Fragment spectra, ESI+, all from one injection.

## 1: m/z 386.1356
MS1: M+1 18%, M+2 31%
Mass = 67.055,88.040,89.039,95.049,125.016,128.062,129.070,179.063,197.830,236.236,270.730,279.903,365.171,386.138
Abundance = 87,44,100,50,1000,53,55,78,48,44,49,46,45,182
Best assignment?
Ranked ion formulas (unconfirmed): C17H25NO7P+ (66% of fragment height); C18H25ClNO6+ (66% of fragment height). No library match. Retention 1.2 min. Collision energy 53.

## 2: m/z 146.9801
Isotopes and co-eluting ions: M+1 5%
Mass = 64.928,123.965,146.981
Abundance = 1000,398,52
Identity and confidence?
Likely inorganic or metal-containing ion. Retention 1.2 min. Collision energy 53.

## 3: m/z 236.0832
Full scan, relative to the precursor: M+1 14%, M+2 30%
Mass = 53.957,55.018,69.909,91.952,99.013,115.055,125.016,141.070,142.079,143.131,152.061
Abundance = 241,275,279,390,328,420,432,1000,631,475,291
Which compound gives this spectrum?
The ion is C13H15ClNO+. Class: Benzene and substituted derivatives. A better scan would help confirm this. Retention 1.3 min. Collision energy 53.
Annotated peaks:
  55.018: C3H3O+
  115.055: C9H7+
  125.016: C7H6Cl+
  141.070: C11H9+
  142.079: C11H10+•

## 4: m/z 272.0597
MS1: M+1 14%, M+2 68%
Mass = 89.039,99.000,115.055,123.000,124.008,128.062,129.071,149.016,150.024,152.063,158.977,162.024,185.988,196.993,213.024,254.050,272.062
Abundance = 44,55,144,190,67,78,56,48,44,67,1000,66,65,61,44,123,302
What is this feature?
Ion C13H16Cl2NO+, likely [M+H]+ of C13H15Cl2NO; structure open. Class: Benzene and substituted derivatives. Retention 1.3 min. Collision energy 53.
Annotated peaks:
  89.039: C7H5+
  99.000: C5H4Cl+
  115.055: C9H7+
  123.000: C7H4Cl+
  129.071: C10H9+
  149.016: C9H6Cl+
  158.977: C7H5Cl2+
  185.988: C8H6Cl2N+
  196.993: C10H7Cl2+
  213.024: C11H11Cl2+
  254.050: C13H14Cl2N+
  272.062: precursor
Ranked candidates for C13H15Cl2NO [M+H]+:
  9% CNC1(c2cccc(Cl)c2Cl)CCCCC1=O (in silico)
  5% CNC1(c2ccc(Cl)c(Cl)c2)CCCCC1=O (in silico)
  86% none of these

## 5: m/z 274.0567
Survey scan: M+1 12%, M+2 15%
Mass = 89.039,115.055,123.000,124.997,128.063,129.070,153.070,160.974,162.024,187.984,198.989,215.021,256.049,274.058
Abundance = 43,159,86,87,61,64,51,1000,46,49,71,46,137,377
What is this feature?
Tentative composition C13H16Cl2NO+. The selected precursor is its M+2 isotope peak. Retention 1.3 min. Collision energy 53.

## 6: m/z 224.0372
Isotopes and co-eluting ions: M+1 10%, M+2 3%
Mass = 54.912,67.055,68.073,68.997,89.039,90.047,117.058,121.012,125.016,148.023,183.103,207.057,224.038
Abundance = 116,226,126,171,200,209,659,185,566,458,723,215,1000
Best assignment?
Tentative composition C10H10NO3S+. Retention 1.3 min. Collision energy 53.
Annotated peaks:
  67.055: C5H7+
  68.997: C3HO2+
  89.039: C7H5+
  90.047: C7H6+•
  117.058: C8H7N+•
  121.012: C7H5S+
  148.023: C8H6NS+
  224.038: precursor
Ranked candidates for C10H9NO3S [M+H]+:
  33% 2-methylsulfonyl-1H-indole-3-carbaldehyde, CS(=O)(=O)c1[nH]c2ccccc2c1C=O
  23% 3-methylsulfonyl-1H-quinolin-4-one, CS(=O)(=O)c1c[nH]c2ccccc2c1=O
  44% none of these

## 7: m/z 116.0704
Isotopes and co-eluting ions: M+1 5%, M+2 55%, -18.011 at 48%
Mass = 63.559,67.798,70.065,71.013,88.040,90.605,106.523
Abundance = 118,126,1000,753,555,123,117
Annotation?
Ion C5H10NO2+, likely [M+H]+ of C5H9NO2; structure open. Retention 1.3 min. Collision energy 53.
Annotated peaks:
  70.065: C4H8N+
  71.013: C3H3O2+
  88.040: C3H6NO2+

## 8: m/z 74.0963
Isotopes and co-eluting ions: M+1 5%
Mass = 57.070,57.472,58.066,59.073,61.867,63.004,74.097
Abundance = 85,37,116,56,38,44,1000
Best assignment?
Ion C4H12N+, likely [M+H]+ of C4H11N; structure open. Class: Organonitrogen compounds. Retention 1.3 min. Collision energy 53.
Annotated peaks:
  57.070: C4H9+
  58.066: C3H8N+
  74.097: precursor
Ranked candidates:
  11% N-Butylamine, CCCCN as [M+H]+
  7% Tetramethylammonium, C[N+](C)(C)C as [M]+
  7% Sec-Butylamine, CCC(C)N as [M+H]+
  5% N,N-Dimethylethylamine, CCN(C)C as [M+H]+
  5% Diethylamine, CCNCC as [M+H]+
  65% none of these

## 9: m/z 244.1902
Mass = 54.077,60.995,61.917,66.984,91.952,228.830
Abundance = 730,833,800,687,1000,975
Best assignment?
Tentative composition C13H26NO3+. Some main peaks are unassigned, so the spectrum may be mixed. The spectrum may be mixed. Retention 1.4 min. Collision energy 53.

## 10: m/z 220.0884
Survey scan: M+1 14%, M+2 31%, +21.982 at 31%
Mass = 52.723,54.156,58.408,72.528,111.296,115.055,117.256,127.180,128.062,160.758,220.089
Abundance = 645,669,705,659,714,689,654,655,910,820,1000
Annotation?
The ion is C13H15ClN+. A better scan would help confirm this. Some main peaks are unassigned, so the spectrum may be mixed. Retention 1.4 min. Collision energy 53.

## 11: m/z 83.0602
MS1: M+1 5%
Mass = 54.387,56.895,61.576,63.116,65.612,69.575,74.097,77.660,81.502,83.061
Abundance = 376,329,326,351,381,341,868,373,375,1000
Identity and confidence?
Tentative composition C4H7N2+. A better scan would help confirm this. Some main peaks are unassigned, so the spectrum may be mixed. Retention 1.4 min. Collision energy 53.

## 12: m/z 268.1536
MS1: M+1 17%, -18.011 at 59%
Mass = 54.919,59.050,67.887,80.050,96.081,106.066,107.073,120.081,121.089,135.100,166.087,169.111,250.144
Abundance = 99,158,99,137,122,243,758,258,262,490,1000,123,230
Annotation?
Tentative composition C14H22NO4+. This ion alone may not settle the call. Retention 1.4 min. Collision energy 53.
Annotated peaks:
  59.050: C3H7O+
  80.050: C5H6N+
  96.081: C6H10N+
  106.066: C7H8N+
  107.073: C7H9N+•
  120.081: C8H10N+
  121.089: C8H11N+•
  166.087: C9H12NO2+
  250.144: C14H20NO3+

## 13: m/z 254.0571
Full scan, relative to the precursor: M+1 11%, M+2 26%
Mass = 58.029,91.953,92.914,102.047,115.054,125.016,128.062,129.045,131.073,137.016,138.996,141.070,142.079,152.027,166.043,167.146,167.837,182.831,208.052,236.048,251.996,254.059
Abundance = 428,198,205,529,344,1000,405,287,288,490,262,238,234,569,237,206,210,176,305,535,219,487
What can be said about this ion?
Ion C13H13KNO2+, likely [M+K]+ of C13H13NO2; structure open. This ion alone may not settle the call. Retention 1.4 min. Collision energy 53.
Annotated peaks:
  58.029: C2H4NO+
  102.047: C8H6+•
  115.054: C9H7+
  128.062: C10H8+•
  131.073: C9H9N+•
  141.070: C11H9+
  142.079: C11H10+•
  236.048: C13H11KNO+
  254.059: precursor

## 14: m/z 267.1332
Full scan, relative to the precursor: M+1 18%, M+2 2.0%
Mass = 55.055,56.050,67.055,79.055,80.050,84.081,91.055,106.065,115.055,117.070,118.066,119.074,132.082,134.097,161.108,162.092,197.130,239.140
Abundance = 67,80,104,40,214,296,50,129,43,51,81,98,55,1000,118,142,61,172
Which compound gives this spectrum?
Ion C13H19N2O4+, likely [M+H]+ of C13H18N2O4; structure open. Class: Carboxylic acids and derivatives. Retention 1.4 min. Collision energy 53.
Annotated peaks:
  55.055: C4H7+
  56.050: C3H6N+
  67.055: C5H7+
  79.055: C6H7+
  80.050: C5H6N+
  84.081: C5H10N+
  91.055: C7H7+
  106.065: C7H8N+
  115.055: C9H7+
  117.070: C9H9+
  118.066: C8H8N+
  132.082: C9H10N+
  134.097: C9H12N+
  161.108: C10H13N2+
  162.092: C10H12NO+
  197.130: C10H17N2O2+
  239.140: C12H19N2O3+
Ranked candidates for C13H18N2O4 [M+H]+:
  22% CC(=O)NC(CCCCn1cccc1C=O)C(=O)O (in silico)
  78% none of these

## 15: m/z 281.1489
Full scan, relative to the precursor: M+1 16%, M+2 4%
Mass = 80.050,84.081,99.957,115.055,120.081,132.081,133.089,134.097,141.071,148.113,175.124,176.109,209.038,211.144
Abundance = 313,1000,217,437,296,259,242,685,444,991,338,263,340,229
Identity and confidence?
Tentative composition C14H21N2O4+. Retention 1.4 min. Collision energy 53.
Annotated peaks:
  80.050: C5H6N+
  84.081: C5H10N+
  115.055: C9H7+
  120.081: C8H10N+
  132.081: C9H10N+
  133.089: C9H11N+•
  134.097: C9H12N+
  141.071: C11H9+
  148.113: C10H14N+
  175.124: C11H15N2+
  176.109: C11H14NO+
  211.144: C11H19N2O2+
Ranked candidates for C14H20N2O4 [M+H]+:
  19% C#CC1CN2CCC1CC2CNC(=O)COCC(=O)O
  81% none of these

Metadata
Organism or sample type: Rattus norvegicus
Instrument: Thermo Q Exactive Orbitrap
Treatment: vehicle (saline)
Health: control (group housed)
Time: 3 weeks treatment
Material: serum
Run details: group: Control
Data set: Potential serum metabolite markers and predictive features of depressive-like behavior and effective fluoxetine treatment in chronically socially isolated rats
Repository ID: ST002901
